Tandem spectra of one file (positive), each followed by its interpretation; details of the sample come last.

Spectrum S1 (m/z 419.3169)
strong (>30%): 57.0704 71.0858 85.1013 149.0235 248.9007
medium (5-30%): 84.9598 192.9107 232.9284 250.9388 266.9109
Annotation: Likely formula C26H42O4 ([M+H]+, ion C26H43O4+). Likely class: Benzene and substituted derivatives. This scan alone may not settle the call. (p = 0.91). tR 7.9 min.
Ranked candidates for C26H42O4 [M+H]+: 30% Diisononyl phthalate, CC(C)CCCCCCOC(=O)c1ccccc1C(=O)OCCCCCCC(C)C; 8% Bis(3,5,5-trimethylhexyl) phthalate, CC(CCOC(=O)c1ccccc1C(=O)OCCC(C)CC(C)(C)C)CC(C)(C)C; 5% Maxacalcitol, C=C1C(=CC=C2CCCC3(C)C2CCC3C(C)OCCC(C)(C)O)CC(O)CC1O; 3% bis(2,4-dimethylheptyl) benzene-1,2-dicarboxylate, CCCC(C)CC(C)COC(=O)c1ccccc1C(=O)OCC(C)CC(C)CCC; 3% CC(C)CCCCCCCOC(=O)c1ccccc1C(=O)OCCCCCC(C)C; 51% not listed
Peak assignments: 57.0704 C4H9+; 71.0858 C5H11+; 85.1013 C6H13+; 149.0235 C8H5O3+

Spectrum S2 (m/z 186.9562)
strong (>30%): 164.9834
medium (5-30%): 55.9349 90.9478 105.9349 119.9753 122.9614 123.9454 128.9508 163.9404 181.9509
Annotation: Reads as inorganic or metal-containing ion. (p = 0.80). tR 8.0 min.

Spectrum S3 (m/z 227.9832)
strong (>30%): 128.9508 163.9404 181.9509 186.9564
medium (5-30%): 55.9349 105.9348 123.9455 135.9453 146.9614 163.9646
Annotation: Reads as inorganic or metal-containing ion. (p = 0.80). tR 8.0 min.

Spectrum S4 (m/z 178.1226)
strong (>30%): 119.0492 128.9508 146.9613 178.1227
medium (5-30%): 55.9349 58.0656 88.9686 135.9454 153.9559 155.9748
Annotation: Ion formula C11H16NO+; adduct and structure open. Much of the strong signal is not assigned to this ion. tR 8.0 min.

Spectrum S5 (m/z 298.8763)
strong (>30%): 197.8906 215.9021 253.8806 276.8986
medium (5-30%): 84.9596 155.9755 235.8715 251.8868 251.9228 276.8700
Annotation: Reads as inorganic or metal-containing ion. (p = 0.80). tR 7.9 min.

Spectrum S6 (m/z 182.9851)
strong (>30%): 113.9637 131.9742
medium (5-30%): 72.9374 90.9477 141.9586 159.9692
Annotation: Reads as inorganic or metal-containing ion. (p = 0.80). tR 7.9 min.

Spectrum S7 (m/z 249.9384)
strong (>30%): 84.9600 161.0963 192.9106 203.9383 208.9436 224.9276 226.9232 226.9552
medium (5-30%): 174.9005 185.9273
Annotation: Reads as inorganic or metal-containing ion. (p = 0.80). tR 7.9 min.

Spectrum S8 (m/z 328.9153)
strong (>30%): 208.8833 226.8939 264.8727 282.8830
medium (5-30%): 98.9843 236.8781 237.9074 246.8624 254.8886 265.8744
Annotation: Reads as inorganic or metal-containing ion. (p = 0.80). tR 7.9 min.

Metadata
Organism: Rattus norvegicus
Mass spectrometer: Q Exactive
Preparation in this study: Fecal pellets (50 mg) extracted with 50% MeOH, bead homogenized, lyophilized, resuspended in 50% MeOH; Vanquish UHPLC Kinetex C18, Q Exactive, positive mode, MS/MS.
Material: feces
Title: ONR RatStudy
Keywords: Sleep Deprivation
